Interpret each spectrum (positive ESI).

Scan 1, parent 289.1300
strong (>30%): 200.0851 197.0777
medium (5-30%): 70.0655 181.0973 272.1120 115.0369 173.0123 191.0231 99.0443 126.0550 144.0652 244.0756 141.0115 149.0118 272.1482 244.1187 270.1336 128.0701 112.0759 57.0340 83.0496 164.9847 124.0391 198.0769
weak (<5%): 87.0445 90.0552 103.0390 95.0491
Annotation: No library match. No formula scored well. Small ions: 144.0652 C6H10NO3+, 83.0496 C5H7O+, 70.0655 C4H8N+, 57.0340 C3H5O+. Often a marker: 70.0655 (proline immonium); isomers are possible. Retention time: 0.5 min.

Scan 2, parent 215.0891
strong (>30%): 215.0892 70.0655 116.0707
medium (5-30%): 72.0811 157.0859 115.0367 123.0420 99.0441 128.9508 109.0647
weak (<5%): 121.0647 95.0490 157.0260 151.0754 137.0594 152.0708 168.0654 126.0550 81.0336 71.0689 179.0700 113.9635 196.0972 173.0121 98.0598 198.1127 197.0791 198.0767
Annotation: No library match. No formula scored well. Small ions: 72.0811 C4H10N+, 70.0655 C4H8N+. Often a marker: 70.0655 (proline immonium); isomers are possible. Retention time: 0.5 min.

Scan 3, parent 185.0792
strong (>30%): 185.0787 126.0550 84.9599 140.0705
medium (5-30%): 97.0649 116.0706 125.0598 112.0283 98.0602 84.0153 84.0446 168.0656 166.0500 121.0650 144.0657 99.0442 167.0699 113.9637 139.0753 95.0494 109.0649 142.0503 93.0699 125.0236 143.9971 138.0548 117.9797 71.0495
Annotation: Best ion formula, uncertain: C7H14NaO4+. The call may need more than this one scan. Some main peaks are unassigned, so the spectrum may be mixed. Retention time: 0.5 min.

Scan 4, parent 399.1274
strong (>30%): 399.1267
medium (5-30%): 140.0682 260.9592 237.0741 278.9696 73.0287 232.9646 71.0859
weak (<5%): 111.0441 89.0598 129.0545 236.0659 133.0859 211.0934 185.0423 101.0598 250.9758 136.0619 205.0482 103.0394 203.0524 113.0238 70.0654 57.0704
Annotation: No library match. No formula scored well. Neutral losses: C6H10O5 to 237.0741. Small ions: 113.0238 C5H5O3+, 103.0394 C4H7O3+, 89.0598 C4H9O2+, 73.0287 C3H5O2+, 71.0859 C5H11+, 70.0654 C4H8N+, 57.0704 C4H9+. Often a marker: 89.0598 (polyethylene glycol unit); isomers are possible. Retention time: 0.4 min.

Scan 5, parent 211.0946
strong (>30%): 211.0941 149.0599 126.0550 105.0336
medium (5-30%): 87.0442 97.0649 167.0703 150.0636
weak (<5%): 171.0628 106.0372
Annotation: Ion formula C9H16NaO4+; adduct and structure open. This ion alone may not settle the call. Retention time: 0.5 min.

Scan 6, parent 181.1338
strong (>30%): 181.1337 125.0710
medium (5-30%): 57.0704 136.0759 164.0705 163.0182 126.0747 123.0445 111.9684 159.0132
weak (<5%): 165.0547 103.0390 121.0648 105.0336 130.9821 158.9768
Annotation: Ion C10H17N2O+, likely [M+H]+ of C10H16N2O; structure open. Estimated probability 0.76. Retention time: 0.4 min.
Assigned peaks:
57.0704 C4H9+
121.0648 C8H9O+ (C2H8N2 lost)
125.0710 C6H9N2O+ (C4H8 lost)
136.0759 C8H10NO+ (C2H7N lost)
181.1337 precursor

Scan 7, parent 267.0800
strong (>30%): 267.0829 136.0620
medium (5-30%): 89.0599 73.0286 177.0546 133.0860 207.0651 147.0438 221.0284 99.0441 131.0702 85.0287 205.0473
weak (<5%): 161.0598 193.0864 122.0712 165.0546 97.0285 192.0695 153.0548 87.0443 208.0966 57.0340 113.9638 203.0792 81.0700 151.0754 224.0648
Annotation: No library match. No formula scored well. Small ions: 89.0599 C4H9O2+, 87.0443 C4H7O2+, 85.0287 C4H5O2+, 81.0700 C6H9+, 73.0286 C3H5O2+, 57.0340 C3H5O+. Often a marker: 89.0599 (polyethylene glycol unit); isomers are possible. Retention time: 0.5 min.

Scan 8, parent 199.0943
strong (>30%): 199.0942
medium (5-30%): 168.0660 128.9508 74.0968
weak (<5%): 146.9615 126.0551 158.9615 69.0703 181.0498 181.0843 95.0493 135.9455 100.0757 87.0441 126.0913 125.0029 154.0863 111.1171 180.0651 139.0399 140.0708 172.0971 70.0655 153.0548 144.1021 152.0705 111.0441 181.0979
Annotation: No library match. No formula scored well. Neutral losses: H2O to 181.0843. Small ions: 168.0660 C8H10NO3+, 139.0399 C7H7O3+, 87.0441 C4H7O2+, 70.0655 C4H8N+, 69.0703 C5H9+. Often a marker: 70.0655 (proline immonium); isomers are possible. Retention time: 0.5 min.

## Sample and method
Sample origin: Homo sapiens
Acquired on: Q Exactive
Method: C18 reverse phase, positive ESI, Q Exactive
Time: day 6
Material: feces
Extract: ethanol-water (9:1)
Keywords: SEED, untargeted metabolomics, fecal
